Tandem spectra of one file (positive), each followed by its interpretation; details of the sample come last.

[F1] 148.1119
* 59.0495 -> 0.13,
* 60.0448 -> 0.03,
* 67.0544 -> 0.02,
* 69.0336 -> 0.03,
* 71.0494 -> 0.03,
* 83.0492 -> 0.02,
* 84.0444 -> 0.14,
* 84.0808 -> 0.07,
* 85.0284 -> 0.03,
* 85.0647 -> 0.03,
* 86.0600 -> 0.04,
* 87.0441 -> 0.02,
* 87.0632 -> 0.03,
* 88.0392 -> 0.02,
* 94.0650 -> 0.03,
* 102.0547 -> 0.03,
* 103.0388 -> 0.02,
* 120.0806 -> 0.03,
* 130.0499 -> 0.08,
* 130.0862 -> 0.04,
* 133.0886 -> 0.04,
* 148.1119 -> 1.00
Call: The ion is C10H14N+. May be an in-source fragment. Eluted at 0.6 min.

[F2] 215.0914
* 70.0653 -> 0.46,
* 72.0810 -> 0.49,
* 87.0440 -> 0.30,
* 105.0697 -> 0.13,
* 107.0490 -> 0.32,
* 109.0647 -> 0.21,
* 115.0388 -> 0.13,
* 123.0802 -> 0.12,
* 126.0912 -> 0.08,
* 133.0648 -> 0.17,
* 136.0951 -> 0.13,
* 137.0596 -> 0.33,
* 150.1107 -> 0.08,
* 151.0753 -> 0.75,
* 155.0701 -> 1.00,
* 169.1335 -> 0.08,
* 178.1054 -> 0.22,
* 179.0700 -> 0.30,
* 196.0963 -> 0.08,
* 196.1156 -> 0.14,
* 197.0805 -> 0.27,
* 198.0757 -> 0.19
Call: Losses from the precursor: H2O to 197.0805, 2 H2O to 179.0700, C2H4O2 to 155.0701, CH2O2 + H2O to 151.0753. By mass alone: 155.0701 C8H11O3+, 115.0388 C5H7O3+, 109.0647 C7H9O+, 107.0490 C7H7O+, 105.0697 C8H9+, 87.0440 C4H7O2+, 72.0810 C4H10N+, 70.0653 C4H8N+. Eluted at 0.6 min.

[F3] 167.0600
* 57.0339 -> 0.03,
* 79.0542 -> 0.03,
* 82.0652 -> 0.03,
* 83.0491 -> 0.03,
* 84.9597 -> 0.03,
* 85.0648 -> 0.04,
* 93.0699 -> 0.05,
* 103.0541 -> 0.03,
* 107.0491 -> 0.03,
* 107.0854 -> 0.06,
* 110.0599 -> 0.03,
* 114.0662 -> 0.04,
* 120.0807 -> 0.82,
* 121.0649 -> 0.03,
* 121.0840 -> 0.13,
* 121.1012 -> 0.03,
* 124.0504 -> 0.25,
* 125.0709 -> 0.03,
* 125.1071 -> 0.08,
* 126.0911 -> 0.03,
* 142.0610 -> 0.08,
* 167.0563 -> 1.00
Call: By mass alone: 85.0648 C5H9O+. Eluted at 0.6 min.

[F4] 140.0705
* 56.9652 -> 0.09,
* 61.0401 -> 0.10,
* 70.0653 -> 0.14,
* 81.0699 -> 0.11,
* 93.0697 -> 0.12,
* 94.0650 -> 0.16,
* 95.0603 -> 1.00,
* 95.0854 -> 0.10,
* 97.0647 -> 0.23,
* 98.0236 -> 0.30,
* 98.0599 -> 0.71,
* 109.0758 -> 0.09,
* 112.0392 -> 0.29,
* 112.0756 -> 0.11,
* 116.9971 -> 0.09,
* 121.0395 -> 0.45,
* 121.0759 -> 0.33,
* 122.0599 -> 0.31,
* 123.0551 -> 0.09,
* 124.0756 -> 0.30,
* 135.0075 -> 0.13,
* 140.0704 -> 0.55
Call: Ion C7H10NO2+, likely [M+H]+ of C7H9NO2; structure open. Eluted at 0.7 min.

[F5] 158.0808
* 55.0547 -> 0.08 C4H7+,
* 68.0497 -> 0.06 C4H6N+ (C3H6O3 lost),
* 69.0337 -> 0.06 C4H5O+ (C3H7NO2 lost),
* 70.0654 -> 0.49 C4H8N+ (C3H4O3 lost),
* 71.0493 -> 0.06 C4H7O+ (C3H5NO2 lost),
* 83.0492 -> 0.25 C5H7O+ (C2H5NO2 lost),
* 84.0808 -> 0.09 C5H10N+ (C2H2O3 lost),
* 93.0698 -> 0.07,
* 97.0648 -> 0.13 C6H9O+ (CH3NO2 lost),
* 98.0600 -> 0.35 C5H8NO+ (C2H4O2 lost),
* 111.0552 -> 0.14,
* 112.0756 -> 0.95 C6H10NO+ (CH2O2 lost),
* 112.1119 -> 0.07,
* 113.0789 -> 0.13,
* 114.0661 -> 1.00,
* 115.0696 -> 0.08,
* 116.0705 -> 0.30,
* 116.9969 -> 0.07,
* 135.0075 -> 0.11,
* 139.0753 -> 0.07,
* 140.0703 -> 0.18 C7H10NO2+ (H2O lost),
* 158.0813 -> 0.28 C7H12NO3+ (precursor)
Call: Ion C7H12NO3+, likely [M+H]+ of C7H11NO3; structure open. Eluted at 0.7 min.

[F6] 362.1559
* 70.0289 -> 0.18 C3H4NO+,
* 74.0238 -> 0.09 C2H4NO2+,
* 86.0964 -> 1.00 C5H12N+,
* 88.0393 -> 0.49 C3H6NO2+,
* 111.0439 -> 0.08 C6H7O2+,
* 114.0662 -> 0.08 C4H8N3O+,
* 125.0595 -> 0.17 C7H9O2+,
* 130.0496 -> 0.26 C5H8NO3+,
* 132.1018 -> 0.44 C6H14NO2+,
* 142.0494 -> 0.06 C6H8NO3+,
* 151.0385 -> 0.08 C8H7O3+,
* 151.0752 -> 0.15 C9H11O2+,
* 157.0607 -> 0.16 C6H9N2O3+,
* 158.0446 -> 0.45 C6H8NO4+,
* 161.0630 -> 0.20,
* 169.0493 -> 0.54 C8H9O4+,
* 181.0718 -> 0.07,
* 185.0557 -> 0.65 C7H9N2O4+,
* 201.1230 -> 0.14 C9H17N2O3+,
* 203.0664 -> 0.24 C7H11N2O5+,
* 231.0610 -> 0.43 C8H11N2O6+,
* 298.1379 -> 0.07
Call: [M+H]+ of C14H23N3O8; a weak lead is Asp-Asp-Leu, CC(C)CC(NC(=O)C(CC(=O)O)NC(=O)C(N)CC(=O)O)C(=O)O or something close to it. Likely class: Polypeptides. Eluted at 0.7 min.
Ranked candidates for C14H23N3O8 [M+H]+: Asp-Asp-Ile, CCC(C)C(NC(=O)C(CC(=O)O)NC(=O)C(N)CC(=O)O)C(=O)O 0.13; Asp-Asp-Leu, CC(C)CC(NC(=O)C(CC(=O)O)NC(=O)C(N)CC(=O)O)C(=O)O 0.11; something else 0.76

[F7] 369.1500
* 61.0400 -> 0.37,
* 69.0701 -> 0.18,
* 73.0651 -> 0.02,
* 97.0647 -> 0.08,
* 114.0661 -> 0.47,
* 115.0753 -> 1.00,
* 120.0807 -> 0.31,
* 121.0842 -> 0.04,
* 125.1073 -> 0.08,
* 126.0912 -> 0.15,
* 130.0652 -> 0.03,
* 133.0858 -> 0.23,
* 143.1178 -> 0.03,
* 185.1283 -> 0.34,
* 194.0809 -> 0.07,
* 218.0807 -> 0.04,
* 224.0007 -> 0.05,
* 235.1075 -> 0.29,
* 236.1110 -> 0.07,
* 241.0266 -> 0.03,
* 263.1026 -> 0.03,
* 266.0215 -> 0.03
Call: By mass alone: 133.0858 C6H13O3+, 126.0912 C7H12NO+, 125.1073 C7H13N2+, 120.0807 C8H10N+, 115.0753 C6H11O2+, 114.0661 C4H8N3O+, 97.0647 C6H9O+, 69.0701 C5H9+. Eluted at 0.7 min.

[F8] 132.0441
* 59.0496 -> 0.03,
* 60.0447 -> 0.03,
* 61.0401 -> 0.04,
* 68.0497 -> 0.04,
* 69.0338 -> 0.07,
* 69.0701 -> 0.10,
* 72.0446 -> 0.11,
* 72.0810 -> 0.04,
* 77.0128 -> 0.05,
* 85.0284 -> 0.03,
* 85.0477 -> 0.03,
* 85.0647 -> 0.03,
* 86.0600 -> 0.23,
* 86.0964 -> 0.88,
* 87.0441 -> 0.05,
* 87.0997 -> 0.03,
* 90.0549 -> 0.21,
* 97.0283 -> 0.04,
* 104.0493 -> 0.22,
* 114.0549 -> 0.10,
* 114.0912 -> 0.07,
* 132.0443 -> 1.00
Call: The ion is C8H6NO+. Another ion of the same compound would help confirm this. Some main peaks are unassigned, so the spectrum may be mixed. Eluted at 0.7 min.

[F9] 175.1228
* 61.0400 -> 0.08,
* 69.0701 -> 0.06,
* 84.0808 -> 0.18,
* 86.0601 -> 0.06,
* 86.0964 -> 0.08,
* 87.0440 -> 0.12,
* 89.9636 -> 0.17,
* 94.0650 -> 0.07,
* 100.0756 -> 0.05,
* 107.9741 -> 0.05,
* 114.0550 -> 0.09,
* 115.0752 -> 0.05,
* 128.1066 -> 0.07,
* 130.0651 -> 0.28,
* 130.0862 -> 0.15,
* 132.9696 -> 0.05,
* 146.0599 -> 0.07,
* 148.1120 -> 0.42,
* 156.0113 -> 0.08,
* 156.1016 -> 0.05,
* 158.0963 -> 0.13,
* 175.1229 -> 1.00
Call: The ion is C11H15N2+. May be an in-source fragment. Eluted at 0.7 min.

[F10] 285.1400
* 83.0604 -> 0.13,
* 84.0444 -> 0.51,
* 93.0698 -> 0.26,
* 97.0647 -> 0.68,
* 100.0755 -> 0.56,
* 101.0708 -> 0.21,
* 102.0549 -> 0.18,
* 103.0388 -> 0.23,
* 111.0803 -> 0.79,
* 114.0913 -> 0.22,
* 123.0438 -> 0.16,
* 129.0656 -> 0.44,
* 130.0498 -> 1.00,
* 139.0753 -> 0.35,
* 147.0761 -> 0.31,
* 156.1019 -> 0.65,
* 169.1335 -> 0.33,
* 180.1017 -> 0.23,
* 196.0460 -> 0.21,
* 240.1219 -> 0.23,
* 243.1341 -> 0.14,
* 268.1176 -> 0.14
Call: By mass alone: 147.0761 C5H11N2O3+, 130.0498 C5H8NO3+, 129.0656 C5H9N2O2+, 111.0803 C7H11O+, 103.0388 C4H7O3+, 102.0549 C4H8NO2+, 101.0708 C4H9N2O+, 97.0647 C6H9O+, 93.0698 C7H9+, 84.0444 C4H6NO+, 83.0604 C4H7N2+. Eluted at 0.7 min.

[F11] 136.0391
* 55.0183 -> 0.03 C3H3O+ (C4H3NO lost),
* 57.0339 -> 0.03,
* 73.0285 -> 0.03,
* 73.0650 -> 0.04,
* 79.0543 -> 0.07,
* 80.0496 -> 0.38 C5H6N+ (C2O2 lost),
* 81.0699 -> 0.05,
* 91.0541 -> 0.28,
* 93.0698 -> 0.04,
* 94.0649 -> 0.03,
* 95.0490 -> 0.04,
* 107.0491 -> 0.04,
* 107.0852 -> 0.06,
* 108.0443 -> 0.57 C6H6NO+ (CO lost),
* 109.0647 -> 0.06,
* 109.0760 -> 0.03,
* 118.0650 -> 0.04,
* 119.0489 -> 0.04,
* 119.0855 -> 0.03,
* 123.0314 -> 0.03,
* 126.0547 -> 0.11,
* 136.0393 -> 1.00 C7H6NO2+ (precursor)
Call: [M+H-H2O]+ of C7H7NO3; best candidate, uncertain: 5-Aminosalicylic acid, Nc1ccc(O)c(C(=O)O)c1. Likely class: Benzene and substituted derivatives. Eluted at 0.7 min.
Ranked candidates for C7H7NO3 [M+H-H2O]+: 5-Aminosalicylic acid, Nc1ccc(O)c(C(=O)O)c1 0.63; 3-Hydroxyanthranilic acid, Nc1c(O)cccc1C(=O)O 0.06; 3-aminosalicylic acid, Nc1cccc(C(=O)O)c1O 0.04; something else 0.27

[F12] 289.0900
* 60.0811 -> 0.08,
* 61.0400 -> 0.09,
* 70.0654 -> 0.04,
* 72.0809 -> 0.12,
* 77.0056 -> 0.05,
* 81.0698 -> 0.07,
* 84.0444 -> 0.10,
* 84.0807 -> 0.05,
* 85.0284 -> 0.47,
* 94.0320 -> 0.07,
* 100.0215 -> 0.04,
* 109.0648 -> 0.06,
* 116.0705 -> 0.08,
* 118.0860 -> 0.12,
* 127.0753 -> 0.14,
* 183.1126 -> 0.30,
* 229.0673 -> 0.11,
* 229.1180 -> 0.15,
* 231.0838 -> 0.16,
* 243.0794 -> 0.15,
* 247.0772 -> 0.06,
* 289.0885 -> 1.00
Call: By mass alone: 127.0753 C7H11O2+, 118.0860 C5H12NO2+, 116.0705 C5H10NO2+, 109.0648 C7H9O+, 85.0284 C4H5O2+, 84.0807 C5H10N+, 84.0444 C4H6NO+, 81.0698 C6H9+, 72.0809 C4H10N+, 70.0654 C4H8N+, 60.0811 C3H10N+. Eluted at 0.7 min.

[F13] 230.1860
* 70.0653 -> 0.08 C4H8N+,
* 72.0809 -> 0.03,
* 84.0444 -> 0.03,
* 86.0964 -> 0.07 C5H12N+,
* 98.0598 -> 0.03,
* 100.0755 -> 0.05 C5H10NO+,
* 107.0490 -> 0.02,
* 116.0705 -> 0.08 C5H10NO2+,
* 125.1072 -> 0.40 C7H13N2+,
* 126.0912 -> 0.83 C7H12NO+,
* 127.0948 -> 0.03,
* 130.0497 -> 0.06,
* 143.1177 -> 0.14 C7H15N2O+ (C4H9NO lost),
* 185.1282 -> 1.00 C9H17N2O2+ (C2H7N lost),
* 186.1317 -> 0.05
Call: Best ion formula, uncertain: C11H24N3O2+. Eluted at 0.7 min.

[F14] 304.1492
* 70.0289 -> 0.18 C3H4NO+,
* 74.0238 -> 0.05 C2H4NO2+,
* 84.0444 -> 0.05 C4H6NO+,
* 85.0284 -> 0.14 C4H5O2+,
* 86.0317 -> 0.04,
* 86.0964 -> 1.00 C5H12N+,
* 99.0551 -> 0.07 C4H7N2O+,
* 100.0392 -> 0.06 C4H6NO2+,
* 117.0657 -> 0.04 C4H9N2O2+,
* 127.0500 -> 0.26 C5H7N2O2+,
* 128.0340 -> 0.04,
* 129.0544 -> 0.71 C6H9O3+,
* 132.1017 -> 0.58 C6H14NO2+,
* 141.0180 -> 0.05 C6H5O4+,
* 143.1177 -> 0.26 C7H15N2O+,
* 145.0606 -> 0.32 C5H9N2O3+,
* 171.1128 -> 0.04,
* 172.0713 -> 0.04,
* 173.0555 -> 0.25 C6H9N2O4+,
* 189.1231 -> 0.15 C8H17N2O3+,
* 203.0222 -> 0.04,
* 240.1339 -> 0.31 C11H18N3O3+ (CH2O2 + H2O lost)
Call: Ion C12H22N3O6+, likely [M+H]+ of C12H21N3O6; structure open. This scan alone may not settle the call. Eluted at 0.7 min.

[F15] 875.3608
* 60.0447 -> 0.14 C2H6NO+,
* 84.0444 -> 0.19 C4H6NO+,
* 96.0442 -> 0.03,
* 98.0599 -> 0.04 C5H8NO+,
* 121.0283 -> 0.06 C7H5O2+,
* 126.0548 -> 1.00 C6H8NO2+,
* 132.1018 -> 0.14 C6H14NO2+,
* 138.0548 -> 0.23 C7H8NO2+,
* 144.0654 -> 0.23 C6H10NO3+,
* 167.0338 -> 0.07 C8H7O4+,
* 168.0655 -> 0.10 C8H10NO3+,
* 173.1282 -> 0.10 C8H17N2O2+,
* 186.0759 -> 0.40 C8H12NO4+,
* 197.0440 -> 0.04,
* 201.1230 -> 0.04 C9H17N2O3+,
* 204.0865 -> 0.99 C8H14NO5+,
* 205.0899 -> 0.04,
* 219.1338 -> 0.61 C9H19N2O4+,
* 274.0913 -> 0.19 C11H16NO7+,
* 292.1019 -> 0.05 C11H18NO8+,
* 366.1390 -> 0.06 C14H24NO10+,
* 422.2128 -> 0.08
Call: Best ion formula, uncertain: C34H59N4O22+. Eluted at 0.7 min.

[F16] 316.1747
* 60.0812 -> 0.06 C3H10N+,
* 61.0400 -> 0.04,
* 84.0808 -> 0.02,
* 85.0284 -> 0.22 C4H5O2+,
* 109.0647 -> 0.06 C7H9O+,
* 114.0661 -> 0.03,
* 116.0705 -> 0.02,
* 127.0752 -> 0.05 C7H11O2+,
* 137.0596 -> 0.21 C8H9O2+,
* 138.0544 -> 0.04,
* 139.0584 -> 0.03,
* 141.0544 -> 1.00 C7H9O3+,
* 144.1024 -> 0.03,
* 152.0563 -> 0.02,
* 154.0862 -> 0.13 C8H12NO2+,
* 155.0700 -> 0.12 C8H11O3+,
* 172.0962 -> 0.03,
* 173.0807 -> 0.12 C8H13O4+,
* 211.0943 -> 0.05,
* 239.0910 -> 0.02,
* 257.1014 -> 0.07 C12H17O6+ (C3H9N lost),
* 316.1743 -> 0.44 C15H26NO6+ (precursor)
Call: Tentatively the lipid CAR 8:2;O2 (C15H25NO6, [M+H]+). Eluted at 0.7 min.

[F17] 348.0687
* 85.0283 -> 0.08 C4H5O2+,
* 86.0965 -> 0.06,
* 97.0283 -> 0.02,
* 114.0660 -> 0.07,
* 121.0281 -> 0.02,
* 123.0441 -> 0.06 C7H7O2+,
* 129.0545 -> 0.15 C6H9O3+,
* 132.0439 -> 0.03,
* 132.1016 -> 0.03,
* 141.0177 -> 0.02,
* 145.0492 -> 0.03,
* 171.0768 -> 0.05,
* 172.0367 -> 1.00 C8H7NNaO2+,
* 173.0401 -> 0.03,
* 173.0808 -> 0.04,
* 189.0872 -> 0.05,
* 199.0211 -> 0.04,
* 201.1232 -> 0.04,
* 217.0818 -> 0.03,
* 257.1494 -> 0.04,
* 348.0688 -> 0.27 C14H15NNaO8+ (precursor)
Call: Ion C14H15NNaO8+, likely [M+Na]+ of C14H15NO8; structure open. Eluted at 0.7 min.
Ranked candidates for C14H15NO8 [M+Na]+: Dihyroxy-1H-indole glucuronide I, O=C(O)C1OC(Oc2cc3[nH]ccc3cc2O)C(O)C(O)C1O 0.08; O=C1Nc2ccccc2C1OC1OC(C(=O)O)C(O)C(O)C1O (in silico) 0.05; something else 0.87

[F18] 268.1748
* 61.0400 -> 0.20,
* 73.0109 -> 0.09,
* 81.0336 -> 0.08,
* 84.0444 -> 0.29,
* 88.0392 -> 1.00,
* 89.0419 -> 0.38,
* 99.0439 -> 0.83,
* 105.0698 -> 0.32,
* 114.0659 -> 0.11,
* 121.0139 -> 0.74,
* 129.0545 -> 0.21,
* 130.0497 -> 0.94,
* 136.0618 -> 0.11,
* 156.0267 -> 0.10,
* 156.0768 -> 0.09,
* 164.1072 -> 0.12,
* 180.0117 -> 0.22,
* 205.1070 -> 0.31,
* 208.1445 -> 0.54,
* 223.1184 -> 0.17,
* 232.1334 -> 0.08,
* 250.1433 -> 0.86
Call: Losses from the precursor: C2H7N to 223.1184. By mass alone: 164.1072 C10H14NO+, 114.0659 C4H8N3O+, 105.0698 C8H9+, 84.0444 C4H6NO+, 81.0336 C5H5O+. Eluted at 0.7 min.

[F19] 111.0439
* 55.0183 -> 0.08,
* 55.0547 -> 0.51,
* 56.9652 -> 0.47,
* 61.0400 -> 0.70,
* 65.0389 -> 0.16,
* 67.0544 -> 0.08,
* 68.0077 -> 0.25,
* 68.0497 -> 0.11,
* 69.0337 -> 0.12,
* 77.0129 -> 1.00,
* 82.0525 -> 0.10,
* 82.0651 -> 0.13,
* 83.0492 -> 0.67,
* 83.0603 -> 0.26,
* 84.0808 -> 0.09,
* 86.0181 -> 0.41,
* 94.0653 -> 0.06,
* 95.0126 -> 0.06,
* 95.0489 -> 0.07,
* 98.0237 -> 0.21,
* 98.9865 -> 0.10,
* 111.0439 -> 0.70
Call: The ion is C6H7O2+. May be an in-source fragment. Eluted at 0.7 min.

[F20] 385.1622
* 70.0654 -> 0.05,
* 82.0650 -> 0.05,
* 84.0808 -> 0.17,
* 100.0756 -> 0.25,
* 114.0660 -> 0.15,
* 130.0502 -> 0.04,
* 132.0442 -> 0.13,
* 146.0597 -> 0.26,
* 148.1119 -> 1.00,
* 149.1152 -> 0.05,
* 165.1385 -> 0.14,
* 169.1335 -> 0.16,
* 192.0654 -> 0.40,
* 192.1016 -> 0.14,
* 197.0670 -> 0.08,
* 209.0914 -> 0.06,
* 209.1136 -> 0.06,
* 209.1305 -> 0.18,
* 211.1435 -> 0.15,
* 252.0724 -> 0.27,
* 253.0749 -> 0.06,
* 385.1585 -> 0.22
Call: Losses from the precursor: C6H8O6 to 209.1305. By mass alone: 169.1335 C9H17N2O+, 165.1385 C10H17N2+, 148.1119 C10H14N+, 114.0660 C4H8N3O+, 100.0756 C5H10NO+, 84.0808 C5H10N+, 82.0650 C5H8N+. Eluted at 0.7 min.

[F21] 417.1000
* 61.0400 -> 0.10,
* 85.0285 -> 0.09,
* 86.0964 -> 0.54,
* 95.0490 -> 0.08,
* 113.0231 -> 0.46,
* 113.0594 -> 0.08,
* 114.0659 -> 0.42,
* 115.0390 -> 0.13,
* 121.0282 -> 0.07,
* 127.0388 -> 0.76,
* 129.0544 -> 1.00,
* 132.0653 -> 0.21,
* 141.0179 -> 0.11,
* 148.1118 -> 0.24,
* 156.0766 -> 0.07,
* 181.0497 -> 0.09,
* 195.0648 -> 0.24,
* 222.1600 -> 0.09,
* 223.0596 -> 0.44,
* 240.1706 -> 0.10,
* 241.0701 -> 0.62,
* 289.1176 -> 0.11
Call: By mass alone: 156.0766 C6H10N3O2+, 148.1118 C10H14N+, 132.0653 C5H10NO3+, 115.0390 C5H7O3+, 114.0659 C4H8N3O+, 113.0231 C5H5O3+, 86.0964 C5H12N+, 85.0285 C4H5O2+. Eluted at 0.7 min.

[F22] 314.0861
* 61.0110 -> 0.03,
* 85.0283 -> 0.03,
* 100.0756 -> 0.03,
* 110.0599 -> 0.10 C6H8NO+,
* 114.0660 -> 0.03,
* 130.0499 -> 0.03,
* 138.0548 -> 1.00 C7H8NO2+,
* 139.0584 -> 0.04,
* 149.0594 -> 0.02,
* 152.0565 -> 0.16,
* 154.0861 -> 0.07 C8H12NO2+,
* 169.1333 -> 0.03,
* 172.0964 -> 0.02,
* 180.0878 -> 0.02,
* 181.0914 -> 0.03,
* 314.0893 -> 0.04 C13H16NO8+ (precursor)
Call: Ion C13H16NO8+, likely [M+H]+ of C13H15NO8; structure open. Likely class: Organooxygen compounds. Eluted at 0.7 min.

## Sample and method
Source: Homo sapiens
Mass spectrometer: Q Exactive
Preparation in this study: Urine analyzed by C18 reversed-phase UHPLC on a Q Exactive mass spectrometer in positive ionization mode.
Clinical group: type 1 diabetes
Material: urine
Method: C18 RP-UHPLC positive mode, Q Exactive
Study: SEED Grants - - Urine
Tags: GNPS, Urine, SEED Grants, Metabolomics
Accession: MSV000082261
